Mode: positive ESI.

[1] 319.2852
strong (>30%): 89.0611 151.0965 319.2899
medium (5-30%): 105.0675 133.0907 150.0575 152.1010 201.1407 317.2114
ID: Ion formula C18H39O4+; adduct and structure open. This scan alone may not settle the call. tR 6.7 min.

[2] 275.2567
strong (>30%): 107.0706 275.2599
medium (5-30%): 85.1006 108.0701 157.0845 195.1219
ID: Tentatively 2-(2-dodecoxyethoxy)ethanol, CCCCCCCCCCCCOCCOCCO or a related isomer (C16H34O3, [M+H]+). This scan alone may not settle the call. tR 6.7 min.
Possible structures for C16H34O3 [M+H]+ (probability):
  60% 2-(2-dodecoxyethoxy)ethanol, CCCCCCCCCCCCOCCOCCO
  40% not listed

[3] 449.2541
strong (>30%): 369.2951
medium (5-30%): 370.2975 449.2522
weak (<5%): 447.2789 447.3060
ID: Mass differences fit SO3 to 369.2951. Likely 2-[2-(2-tetradecoxyethoxy)ethoxy]ethyl hydrogen sulfate, CCCCCCCCCCCCCCOCCOCCOCCOS(=O)(=O)O or a close isomer (C20H42O7S, [M+Na]+). Likely class: Organic sulfuric acids and derivatives. tR 6.7 min.
Possible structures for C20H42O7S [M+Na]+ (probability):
  79% 2-[2-(2-tetradecoxyethoxy)ethoxy]ethyl hydrogen sulfate, CCCCCCCCCCCCCCOCCOCCOCCOS(=O)(=O)O
  21% not listed

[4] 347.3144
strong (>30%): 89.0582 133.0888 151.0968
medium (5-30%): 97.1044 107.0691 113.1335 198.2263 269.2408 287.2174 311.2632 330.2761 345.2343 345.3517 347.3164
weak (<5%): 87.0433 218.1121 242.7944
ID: Ion formula C20H43O4+; adduct and structure open. This scan alone may not settle the call. Much of the strong signal is not assigned to this ion. tR 6.7 min.

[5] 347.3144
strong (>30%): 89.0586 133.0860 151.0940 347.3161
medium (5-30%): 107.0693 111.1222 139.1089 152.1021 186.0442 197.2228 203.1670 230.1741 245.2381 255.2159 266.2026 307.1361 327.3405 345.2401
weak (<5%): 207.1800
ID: Ion formula C20H43O4+; adduct and structure open. This scan alone may not settle the call. Much of the strong signal is not assigned to this ion. tR 6.8 min.

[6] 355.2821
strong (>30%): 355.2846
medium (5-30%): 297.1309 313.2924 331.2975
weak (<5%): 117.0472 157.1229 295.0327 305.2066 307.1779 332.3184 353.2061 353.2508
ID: Tentative composition C21H39O4+. This scan alone may not settle the call. tR 6.8 min.

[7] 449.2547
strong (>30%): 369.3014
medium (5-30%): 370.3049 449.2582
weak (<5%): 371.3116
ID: Ion formula C20H42NaO7S+; adduct and structure open. This scan alone may not settle the call. Much of the strong signal is not assigned to this ion. tR 6.8 min.

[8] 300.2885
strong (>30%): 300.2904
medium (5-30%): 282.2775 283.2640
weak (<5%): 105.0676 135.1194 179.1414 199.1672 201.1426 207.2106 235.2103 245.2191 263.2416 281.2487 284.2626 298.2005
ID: Mass differences fit H2O to 282.2775. Ion formula C18H38NO2+; adduct and structure open. tR 6.8 min.

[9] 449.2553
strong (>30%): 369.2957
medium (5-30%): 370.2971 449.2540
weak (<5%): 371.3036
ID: Likely 2-[2-(2-tetradecoxyethoxy)ethoxy]ethyl hydrogen sulfate, CCCCCCCCCCCCCCOCCOCCOCCOS(=O)(=O)O or a close isomer (C20H42O7S, [M+Na]+). Likely class: Organic sulfuric acids and derivatives. tR 6.8 min.
Possible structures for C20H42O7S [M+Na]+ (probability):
  79% 2-[2-(2-tetradecoxyethoxy)ethoxy]ethyl hydrogen sulfate, CCCCCCCCCCCCCCOCCOCCOCCOS(=O)(=O)O
  21% not listed

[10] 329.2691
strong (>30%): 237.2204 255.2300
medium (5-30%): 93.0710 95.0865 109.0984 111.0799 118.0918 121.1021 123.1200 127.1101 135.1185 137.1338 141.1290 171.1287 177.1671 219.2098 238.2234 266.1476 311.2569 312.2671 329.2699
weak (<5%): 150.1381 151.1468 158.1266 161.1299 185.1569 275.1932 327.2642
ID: Mass differences fit H2O to 311.2569. C19H37O4+; most likely C19H36O4 as [M+H]+. No structure assigned. tR 6.8 min.

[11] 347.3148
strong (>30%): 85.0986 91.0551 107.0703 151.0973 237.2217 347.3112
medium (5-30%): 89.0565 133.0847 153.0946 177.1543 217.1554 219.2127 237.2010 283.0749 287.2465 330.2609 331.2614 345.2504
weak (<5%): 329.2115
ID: Low-mass fragments fit 107.0703 C4H11O3+, 91.0551 C7H7+. No formula scored well. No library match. tR 6.8 min.

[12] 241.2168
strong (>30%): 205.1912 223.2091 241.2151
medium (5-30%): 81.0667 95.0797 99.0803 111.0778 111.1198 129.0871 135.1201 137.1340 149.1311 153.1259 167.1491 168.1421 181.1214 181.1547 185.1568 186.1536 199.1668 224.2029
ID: Assigned ions: 153.1259 C10H17O+, 99.0803 C6H11O+. C15H29O2+; most likely C15H28O2 as [M+H]+. No structure assigned. Much of the strong signal is not assigned to this ion. tR 6.8 min.

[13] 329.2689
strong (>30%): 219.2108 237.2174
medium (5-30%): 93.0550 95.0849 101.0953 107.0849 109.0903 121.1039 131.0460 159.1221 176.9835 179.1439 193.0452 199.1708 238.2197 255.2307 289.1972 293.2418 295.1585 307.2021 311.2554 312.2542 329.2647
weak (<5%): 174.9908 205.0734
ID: Ion formula C19H37O4+; adduct and structure open. Much of the strong signal is not assigned to this ion. tR 6.8 min.

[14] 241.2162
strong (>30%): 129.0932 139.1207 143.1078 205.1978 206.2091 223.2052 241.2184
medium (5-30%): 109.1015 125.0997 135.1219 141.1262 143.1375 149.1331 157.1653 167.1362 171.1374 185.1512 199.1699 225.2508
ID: Mass differences fit H2O to 223.2052, C3H6 to 199.1699. Low-mass fragments fit 109.1015 C8H13+. No formula scored well. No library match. tR 6.9 min.

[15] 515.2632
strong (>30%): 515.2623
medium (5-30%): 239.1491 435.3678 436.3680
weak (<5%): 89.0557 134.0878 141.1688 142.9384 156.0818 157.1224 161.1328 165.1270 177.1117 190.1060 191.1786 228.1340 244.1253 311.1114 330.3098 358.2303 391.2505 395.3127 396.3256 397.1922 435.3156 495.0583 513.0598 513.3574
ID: Low-mass fragments fit 161.1328 C12H17+, 156.0818 C11H10N+. No formula scored well. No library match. tR 6.9 min.

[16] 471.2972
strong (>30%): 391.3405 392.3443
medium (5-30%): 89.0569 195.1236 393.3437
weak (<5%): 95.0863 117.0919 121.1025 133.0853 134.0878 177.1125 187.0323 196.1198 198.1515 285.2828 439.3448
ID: Mass differences fit SO3 to 391.3405. Tentative composition C22H47O8S+. Another ion of the same compound would help confirm this. tR 6.9 min.

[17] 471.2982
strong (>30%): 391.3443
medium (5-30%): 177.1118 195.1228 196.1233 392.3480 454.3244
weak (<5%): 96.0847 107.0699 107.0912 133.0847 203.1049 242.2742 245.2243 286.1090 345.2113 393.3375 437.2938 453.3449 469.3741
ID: Mass differences fit SO3 to 391.3443. Tentatively CCCCCCCCCCCCCCOCCOCCOCCOCCOS(=O)(=O)O or a related isomer (C22H46O8S, [M+H]+). Likely class: Organic sulfuric acids and derivatives. tR 6.9 min.
Possible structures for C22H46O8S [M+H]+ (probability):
  70% CCCCCCCCCCCCCCOCCOCCOCCOCCOS(=O)(=O)O
  30% not listed

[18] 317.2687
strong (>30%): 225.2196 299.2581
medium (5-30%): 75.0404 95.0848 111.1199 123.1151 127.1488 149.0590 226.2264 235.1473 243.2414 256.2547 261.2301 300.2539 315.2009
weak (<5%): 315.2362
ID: Mass differences fit H2O to 299.2581. Tentatively the lipid MG 15:0 (C18H36O4, [M+H]+). This scan alone may not settle the call. tR 6.9 min.

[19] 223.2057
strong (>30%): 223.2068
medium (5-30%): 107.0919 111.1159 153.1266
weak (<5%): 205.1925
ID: C15H27O+; most likely C15H26O as [M+H]+. No structure assigned. tR 6.9 min.
Possible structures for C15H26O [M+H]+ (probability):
  28% 11-Selinen-4alpha-ol, C=C(C)C1CCC2(C)CCCC(C)(O)C2C1
  11% CC1CC2OC2CC1C1(C)CCCCC1C
  11% 2,2,7,7-tetramethylbicyclo[6.2.1]undecan-4-one, CC1(C)CCC(=O)CC(C)(C)C2CCC1C2
  50% not listed

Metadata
Source: Homo sapiens
Acquired on: maXis
Study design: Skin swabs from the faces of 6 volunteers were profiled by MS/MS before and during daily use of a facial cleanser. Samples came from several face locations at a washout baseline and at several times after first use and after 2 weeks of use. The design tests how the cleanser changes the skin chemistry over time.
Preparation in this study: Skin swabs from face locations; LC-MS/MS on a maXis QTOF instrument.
Time: day 14, 24 hours after use
Material: facial skin swab
Treatment: Colgate facial cleanser
Study: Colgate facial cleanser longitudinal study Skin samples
